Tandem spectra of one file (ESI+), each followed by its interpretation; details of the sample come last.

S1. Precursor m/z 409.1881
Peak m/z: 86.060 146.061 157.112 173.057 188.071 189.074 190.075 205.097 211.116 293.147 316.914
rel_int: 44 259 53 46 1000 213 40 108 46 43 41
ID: C22H25N4O4+; most likely C22H24N4O4 as [M+H]+. No structure assigned. Observed at 2.2 min.
Annotated peaks: m/z 86.060 C4H8NO+; m/z 146.061 C9H8NO+; m/z 188.071 C11H10NO2+; m/z 205.097 C11H13N2O2+

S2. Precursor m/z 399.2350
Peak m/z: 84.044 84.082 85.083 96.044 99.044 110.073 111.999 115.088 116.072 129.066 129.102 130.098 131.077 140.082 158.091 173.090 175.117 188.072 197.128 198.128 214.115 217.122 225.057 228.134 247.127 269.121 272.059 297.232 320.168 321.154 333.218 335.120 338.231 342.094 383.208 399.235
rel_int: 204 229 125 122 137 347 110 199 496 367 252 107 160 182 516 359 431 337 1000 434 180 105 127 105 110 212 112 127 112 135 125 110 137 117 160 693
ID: Tentatively Pyroglutamylisoleucylarginine, CCC(C)C(NC(=O)C1CCC(=O)N1)C(=O)NC(CCCN=C(N)N)C(=O)O or a related isomer (C17H30N6O5, [M+H]+). Observed at 2.2 min.
Annotated peaks: m/z 84.044 C4H6NO+; m/z 96.044 C5H6NO+; m/z 99.044 C5H7O2+; m/z 116.072 C5H10NO2+; m/z 129.066 C5H9N2O2+; m/z 129.102 C6H13N2O+; m/z 130.098 C5H12N3O+; m/z 140.082 C6H10N3O+; m/z 188.072 C11H10NO2+; m/z 197.128 C10H17N2O2+; m/z 198.128 C14H16N+; m/z 228.134 C10H18N3O3+; m/z 321.154 C15H21N4O4+ (C2H10N2O lost); m/z 399.235 precursor

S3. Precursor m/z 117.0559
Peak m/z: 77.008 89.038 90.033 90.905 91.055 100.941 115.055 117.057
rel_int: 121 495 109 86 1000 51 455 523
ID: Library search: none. No confident formula. Low-mass fragments fit 90.033 C6H4N+, 89.038 C7H5+. Observed at 2.2 min.

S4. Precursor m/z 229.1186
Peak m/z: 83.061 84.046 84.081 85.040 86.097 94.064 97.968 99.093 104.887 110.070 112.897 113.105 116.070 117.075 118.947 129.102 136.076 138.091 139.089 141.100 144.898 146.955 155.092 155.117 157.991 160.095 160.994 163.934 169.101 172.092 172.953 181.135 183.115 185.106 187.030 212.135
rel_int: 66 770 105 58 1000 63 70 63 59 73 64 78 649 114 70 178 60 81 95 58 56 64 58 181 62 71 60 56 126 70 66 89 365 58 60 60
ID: Ion formula C10H17N2O4+; adduct and structure open. This scan alone may not settle the call. Observed at 2.2 min.
Annotated peaks: m/z 83.061 C4H7N2+; m/z 84.081 C5H10N+; m/z 85.040 C3H5N2O+; m/z 86.097 C5H12N+; m/z 94.064 C6H8N+; m/z 116.070 C5H10NO2+; m/z 129.102 C6H13N2O+; m/z 136.076 C8H10NO+ (C2H7NO3 lost); m/z 138.091 C8H12NO+ (C2H5NO3 lost)
Structure candidates for C10H16N2O4 [M+H]+, most likely first: 0.17 3-(3,6-dioxo-5-propan-2-ylpiperazin-2-yl)propanoic acid, CC(C)C1NC(=O)C(CCC(=O)O)NC1=O; 0.12 Pyroglutamylvaline, CC(C)C(NC(=O)C1CCC(=O)N1)C(=O)O; 0.71 something else

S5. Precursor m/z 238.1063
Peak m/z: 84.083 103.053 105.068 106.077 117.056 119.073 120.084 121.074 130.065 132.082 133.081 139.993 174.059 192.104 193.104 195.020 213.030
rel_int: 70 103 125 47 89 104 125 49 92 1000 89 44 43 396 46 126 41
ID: C12H16NO4+; most likely C12H15NO4 as [M+H]+. No structure assigned. This scan alone may not settle the call. Observed at 2.2 min.
Annotated peaks: m/z 119.073 C8H9N+•; m/z 130.065 C9H8N+; m/z 132.082 C9H10N+
Structure candidates for C12H15NO4 [M+H]+, most likely first: 0.12 2-[(2-methoxyacetyl)amino]-3-phenylpropanoic acid, COCC(=O)NC(Cc1ccccc1)C(=O)O; 0.05 N-lactoyl-phenylalanine, CC(O)C(=O)NC(Cc1ccccc1)C(=O)O; 0.83 something else

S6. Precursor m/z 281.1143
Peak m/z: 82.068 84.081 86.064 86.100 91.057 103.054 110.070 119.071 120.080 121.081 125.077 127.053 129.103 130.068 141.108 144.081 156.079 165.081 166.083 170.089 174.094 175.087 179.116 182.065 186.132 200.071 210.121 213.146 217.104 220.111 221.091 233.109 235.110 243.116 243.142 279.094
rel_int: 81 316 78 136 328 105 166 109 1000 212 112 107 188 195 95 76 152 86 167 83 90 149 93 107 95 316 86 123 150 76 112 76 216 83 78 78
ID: Best ion formula, uncertain: C13H17N2O5+. Observed at 2.2 min.

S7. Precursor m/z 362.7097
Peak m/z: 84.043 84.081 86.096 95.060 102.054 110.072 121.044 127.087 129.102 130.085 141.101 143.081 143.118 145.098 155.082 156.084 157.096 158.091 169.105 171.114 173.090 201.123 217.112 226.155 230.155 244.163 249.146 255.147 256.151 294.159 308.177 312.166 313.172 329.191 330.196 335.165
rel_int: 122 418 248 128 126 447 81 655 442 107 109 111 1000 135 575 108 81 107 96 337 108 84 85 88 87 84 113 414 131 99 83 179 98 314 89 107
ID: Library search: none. No confident formula. Low-mass fragments fit 143.118 C7H15N2O+, 143.081 C6H11N2O2+, 127.087 C6H11N2O+, 102.054 C4H8NO2+, 95.060 C5H7N2+, 86.096 C5H12N+, 84.081 C5H10N+. Commonly read as 86.096 (leucine or isoleucine immonium), 84.081 (lysine or pipecolate immonium), though other structures fit. Observed at 2.2 min.

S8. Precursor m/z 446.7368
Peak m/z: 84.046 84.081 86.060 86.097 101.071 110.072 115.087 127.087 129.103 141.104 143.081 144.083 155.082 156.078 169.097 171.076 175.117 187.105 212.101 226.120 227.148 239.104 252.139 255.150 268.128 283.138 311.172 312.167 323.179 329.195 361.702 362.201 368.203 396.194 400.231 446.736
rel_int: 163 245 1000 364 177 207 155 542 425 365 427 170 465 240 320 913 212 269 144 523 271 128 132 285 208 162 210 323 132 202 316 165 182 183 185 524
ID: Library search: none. No confident formula. Low-mass fragments fit 171.076 C7H11N2O3+, 143.081 C6H11N2O2+, 129.103 C6H13N2O+, 127.087 C6H11N2O+, 115.087 C5H11N2O+, 101.071 C4H9N2O+, 86.097 C5H12N+, 86.060 C4H8NO+, 84.081 C5H10N+. Commonly read as 86.097 (leucine or isoleucine immonium), 84.081 (lysine or pipecolate immonium), though other structures fit. Observed at 2.2 min.

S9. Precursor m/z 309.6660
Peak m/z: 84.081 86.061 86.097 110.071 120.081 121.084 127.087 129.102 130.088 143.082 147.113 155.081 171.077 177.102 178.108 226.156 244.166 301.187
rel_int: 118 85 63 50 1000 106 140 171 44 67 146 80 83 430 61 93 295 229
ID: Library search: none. No confident formula. Low-mass fragments fit 86.097 C5H12N+, 86.061 C4H8NO+, 84.081 C5H10N+. Observed at 2.3 min.

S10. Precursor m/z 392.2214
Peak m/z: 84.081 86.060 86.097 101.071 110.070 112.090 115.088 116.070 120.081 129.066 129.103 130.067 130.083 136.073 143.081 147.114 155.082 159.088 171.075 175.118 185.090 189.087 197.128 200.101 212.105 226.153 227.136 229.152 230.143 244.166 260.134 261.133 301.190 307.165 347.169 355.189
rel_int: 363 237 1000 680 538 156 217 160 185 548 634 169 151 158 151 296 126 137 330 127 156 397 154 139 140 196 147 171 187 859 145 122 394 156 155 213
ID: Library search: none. No confident formula. Low-mass fragments fit 143.081 C6H11N2O2+, 129.103 C6H13N2O+, 120.081 C8H10N+, 116.070 C5H10NO2+, 101.071 C4H9N2O+, 86.097 C5H12N+, 86.060 C4H8NO+, 84.081 C5H10N+. Commonly read as 120.081 (phenylalanine immonium), 86.097 (leucine or isoleucine immonium), 84.081 (lysine or pipecolate immonium), though other structures fit. Observed at 2.3 min.

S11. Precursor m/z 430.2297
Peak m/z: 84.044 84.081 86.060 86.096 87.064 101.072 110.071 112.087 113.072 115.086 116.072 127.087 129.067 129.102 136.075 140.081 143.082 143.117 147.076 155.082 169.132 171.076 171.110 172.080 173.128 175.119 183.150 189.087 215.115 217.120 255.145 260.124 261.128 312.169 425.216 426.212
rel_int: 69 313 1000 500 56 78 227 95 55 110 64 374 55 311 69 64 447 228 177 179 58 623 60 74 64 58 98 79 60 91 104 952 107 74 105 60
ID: Best ion formula, uncertain: C18H32N5O7+. Observed at 2.3 min.
Annotated peaks: m/z 84.044 C4H6NO+; m/z 84.081 C5H10N+; m/z 86.060 C4H8NO+; m/z 86.096 C5H12N+; m/z 110.071 C5H8N3+; m/z 112.087 C5H10N3+; m/z 115.086 C5H11N2O+; m/z 127.087 C6H11N2O+; m/z 129.067 C5H9N2O2+; m/z 129.102 C6H13N2O+; m/z 136.075 C8H10NO+; m/z 140.081 C6H10N3O+; m/z 143.082 C6H11N2O2+; m/z 143.117 C7H15N2O+; m/z 147.076 C5H11N2O3+; m/z 155.082 C7H11N2O2+; m/z 171.076 C7H11N2O3+; m/z 173.128 C8H17N2O2+; m/z 175.119 C6H15N4O2+; m/z 183.150 C10H19N2O+; m/z 189.087 C7H13N2O4+; m/z 260.124 C10H18N3O5+

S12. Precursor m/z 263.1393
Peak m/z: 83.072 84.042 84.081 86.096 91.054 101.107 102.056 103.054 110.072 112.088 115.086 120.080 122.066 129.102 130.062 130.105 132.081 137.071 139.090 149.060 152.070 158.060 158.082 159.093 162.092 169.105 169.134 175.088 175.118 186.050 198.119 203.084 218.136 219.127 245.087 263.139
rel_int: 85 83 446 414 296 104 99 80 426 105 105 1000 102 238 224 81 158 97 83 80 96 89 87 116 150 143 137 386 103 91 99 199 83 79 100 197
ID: Best ion formula, uncertain: C14H19N2O3+. Observed at 2.3 min.
Annotated peaks: m/z 84.081 C5H10N+; m/z 86.096 C5H12N+; m/z 91.054 C7H7+; m/z 101.107 C5H13N2+; m/z 103.054 C8H7+; m/z 115.086 C5H11N2O+; m/z 129.102 C6H13N2O+; m/z 132.081 C9H10N+; m/z 137.071 C7H9N2O+; m/z 149.060 C9H9O2+; m/z 152.070 C8H10NO2+; m/z 158.060 C10H8NO+; m/z 158.082 C7H12NO3+; m/z 263.139 precursor

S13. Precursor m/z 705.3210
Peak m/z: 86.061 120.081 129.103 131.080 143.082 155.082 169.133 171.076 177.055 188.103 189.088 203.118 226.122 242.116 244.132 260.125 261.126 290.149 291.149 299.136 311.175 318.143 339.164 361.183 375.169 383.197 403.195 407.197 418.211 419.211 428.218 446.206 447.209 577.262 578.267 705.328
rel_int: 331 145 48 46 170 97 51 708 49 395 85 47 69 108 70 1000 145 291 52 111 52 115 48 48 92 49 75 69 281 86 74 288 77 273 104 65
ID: C31H45N8O11+; most likely C31H44N8O11 as [M+H]+. No structure assigned. Observed at 2.4 min.
Annotated peaks: m/z 86.061 C4H8NO+; m/z 120.081 C8H10N+; m/z 129.103 C6H13N2O+; m/z 143.082 C6H11N2O2+; m/z 155.082 C7H11N2O2+; m/z 169.133 C9H17N2O+; m/z 171.076 C7H11N2O3+; m/z 177.055 C10H9O3+; m/z 188.103 C7H14N3O3+; m/z 189.088 C8H9N6+; m/z 203.118 C12H15N2O+; m/z 242.116 C11H12N7+; m/z 291.149 C19H19N2O+; m/z 311.175 C19H23N2O2+; m/z 428.218 C23H30N3O5+; m/z 705.328 precursor

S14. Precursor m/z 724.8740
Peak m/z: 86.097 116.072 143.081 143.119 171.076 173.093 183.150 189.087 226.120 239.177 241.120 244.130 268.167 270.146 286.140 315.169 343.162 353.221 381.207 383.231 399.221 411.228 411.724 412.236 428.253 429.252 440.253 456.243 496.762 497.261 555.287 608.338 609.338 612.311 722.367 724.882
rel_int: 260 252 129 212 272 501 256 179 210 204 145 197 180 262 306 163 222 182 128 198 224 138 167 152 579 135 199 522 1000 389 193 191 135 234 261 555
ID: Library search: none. No confident formula. Low-mass fragments fit 171.076 C7H11N2O3+, 143.119 C7H15N2O+, 143.081 C6H11N2O2+, 86.097 C5H12N+. Commonly read as 86.097 (leucine or isoleucine immonium), though other structures fit. Observed at 2.4 min.

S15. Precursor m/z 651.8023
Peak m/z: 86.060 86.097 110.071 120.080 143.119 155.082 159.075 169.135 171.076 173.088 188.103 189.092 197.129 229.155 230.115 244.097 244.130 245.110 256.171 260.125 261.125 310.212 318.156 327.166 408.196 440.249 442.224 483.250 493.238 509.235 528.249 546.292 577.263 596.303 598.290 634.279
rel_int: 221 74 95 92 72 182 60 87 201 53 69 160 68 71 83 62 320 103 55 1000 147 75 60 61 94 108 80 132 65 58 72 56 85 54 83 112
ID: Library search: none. No confident formula. Low-mass fragments fit 120.080 C8H10N+, 86.097 C5H12N+, 86.060 C4H8NO+. Observed at 2.5 min.

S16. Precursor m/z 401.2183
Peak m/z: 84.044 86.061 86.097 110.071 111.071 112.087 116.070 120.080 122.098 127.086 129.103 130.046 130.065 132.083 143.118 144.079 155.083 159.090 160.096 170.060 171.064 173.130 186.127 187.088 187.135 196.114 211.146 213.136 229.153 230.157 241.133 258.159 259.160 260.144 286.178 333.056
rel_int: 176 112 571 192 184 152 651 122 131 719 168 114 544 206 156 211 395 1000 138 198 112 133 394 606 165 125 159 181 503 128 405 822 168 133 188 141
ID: C21H29N4O4+; most likely C21H28N4O4 as [M+H]+. No structure assigned. Class: Carboxylic acids and derivatives. Observed at 2.6 min.
Annotated peaks: m/z 84.044 C4H6NO+; m/z 86.061 C4H8NO+; m/z 86.097 C5H12N+; m/z 110.071 C5H8N3+; m/z 112.087 C5H10N3+; m/z 116.070 C5H10NO2+; m/z 120.080 C8H10N+; m/z 127.086 C6H11N2O+; m/z 130.065 C9H8N+; m/z 143.118 C7H15N2O+; m/z 170.060 C11H8NO+; m/z 171.064 C6H9N3O3+•; m/z 186.127 C13H16N+; m/z 187.088 C11H11N2O+; m/z 187.135 C13H17N+•; m/z 229.153 C11H21N2O3+; m/z 241.133 C15H17N2O+; m/z 258.159 C15H20N3O+; m/z 260.144 C19H18N+
Structure candidates for C21H28N4O4 [M+H]+, most likely first: 0.06 CC(C)C(NC(=O)C(N)Cc1c[nH]c2ccccc12)C(=O)N1CCCC1C(=O)O; 0.04 CC(C)C(N)C(=O)NC(Cc1c[nH]c2ccccc12)C(=O)N1CCCC1C(=O)O; 0.90 something else

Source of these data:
Source: Propionibacterium acidifaciens
Acquired on: maXis
Medium: fecal culture medium with bile salts
Extract: methanol
Material: bacterial culture
Strain: Propionibacterium acidifaciens F0233
Time: 72 h anaerobic incubation
Method: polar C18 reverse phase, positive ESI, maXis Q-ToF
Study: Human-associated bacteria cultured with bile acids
